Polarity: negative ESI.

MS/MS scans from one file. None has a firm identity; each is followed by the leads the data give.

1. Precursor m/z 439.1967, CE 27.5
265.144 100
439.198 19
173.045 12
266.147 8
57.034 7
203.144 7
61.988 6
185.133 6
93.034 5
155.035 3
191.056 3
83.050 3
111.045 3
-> Small ions: 93.034 C6H5O-, 57.034 C3H5O-. No formula scored well. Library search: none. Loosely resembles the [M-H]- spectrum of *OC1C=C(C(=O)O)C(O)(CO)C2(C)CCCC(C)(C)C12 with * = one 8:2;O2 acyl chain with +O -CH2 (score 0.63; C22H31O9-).

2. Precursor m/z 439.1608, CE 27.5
195.066 100 C10H11O4-
165.056 59 C9H9O3-
150.032 56 C8H6O3-•
379.160 39
180.043 27 C9H8O4-•
165.019 25 C8H5O4-
149.024 19 C8H5O3-
391.139 16 C20H23O8- (loss of CH4O2)
59.014 14 C2H3O2-
71.014 12 C3H3O2-
101.024 10 C4H5O3-
331.119 8 C18H19O6-
122.038 8
247.118 7
164.048 6
89.024 6 C3H5O3-
196.069 5
85.029 5 C4H5O2-
161.046 5 C6H9O5-
113.025 5 C5H5O3-
439.165 5 C21H27O10- precursor
73.029 5 C3H5O2-
137.024 4 C7H5O3-
243.088 4
166.059 4
121.029 3
301.072 3
-> [M-H]- of C21H28O10; best candidate, uncertain: COc1cc(C(O)C(CO)Oc2c(OC)cc(C(O)C(O)CO)cc2OC)ccc1O.
Ranked candidates for C21H28O10 [M-H]-: COc1cc(C(O)C(CO)Oc2c(OC)cc(C(O)C(O)CO)cc2OC)ccc1O (0.59); something else (0.41)

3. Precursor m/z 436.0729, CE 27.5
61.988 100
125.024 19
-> Small ions: 125.024 C6H5O3-. Candidate ion formulas, none certain: C15H18NO14-, score 0.85. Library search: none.

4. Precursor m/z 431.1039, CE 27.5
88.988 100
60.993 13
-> Candidate ion formulas, none certain: C14H23O15-, score 0.72; C19H19N4O6S-, score 0.26. If C14H23O15-: fragment formulas: 88.988 C2HO4-, 60.993 CHO3-. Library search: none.

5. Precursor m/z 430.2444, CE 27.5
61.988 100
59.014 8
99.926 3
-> Small ions: 59.014 C2H3O2-. Candidate ion formulas, none certain: C21H36NO8-, score 0.71. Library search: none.

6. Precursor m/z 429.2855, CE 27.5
59.014 100 C2H3O2-
295.228 13 C18H31O3-
-> Ion formula probably C23H41O7-.

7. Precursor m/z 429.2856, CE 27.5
59.014 100 C2H3O2-
295.228 10 C18H31O3-
-> Ion formula probably C23H41O7-.

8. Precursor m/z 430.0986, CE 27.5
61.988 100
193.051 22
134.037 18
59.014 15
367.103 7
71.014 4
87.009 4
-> Candidate ion formulas, none certain: C17H20NO12-, score 0.87. If C17H20NO12-: assigned ions: 193.051 C10H9O4-, 59.014 C2H3O2-. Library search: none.
